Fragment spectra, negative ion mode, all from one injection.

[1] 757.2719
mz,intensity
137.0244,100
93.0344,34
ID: Ion C38H45O16-, likely [M-H]- of C38H46O16; structure open. Confidence 0.78. CE 27.5.
Annotated peaks: 93.0344 C6H5O- | 137.0244 C7H5O3-

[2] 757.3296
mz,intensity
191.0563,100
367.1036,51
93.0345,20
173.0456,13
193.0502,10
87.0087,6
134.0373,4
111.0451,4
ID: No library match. Tentative formulas, best first: C36H53O17- 0.84. Top candidate: [M-H]- of C36H54O17. If C36H53O17-: peaks explained: 367.1036 C17H19O9-, 193.0502 C10H9O4-, 191.0563 C7H11O6-, 173.0456 C7H9O5-, 93.0345 C6H5O-, 87.0087 C3H3O3-. CE 27.5.

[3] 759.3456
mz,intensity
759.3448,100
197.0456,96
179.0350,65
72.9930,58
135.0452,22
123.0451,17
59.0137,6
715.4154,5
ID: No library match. No confident formula. Fragments with one fitting formula: 123.0451 C7H7O2-, 72.9930 C2HO3-, 59.0137 C2H3O2-. CE 27.5.

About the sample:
Source given for the study: Coptis chinensis
MS platform: Q Exactive
Study: Reference metabolome of Coptis chinensis, several tissues, redundant spectra removed
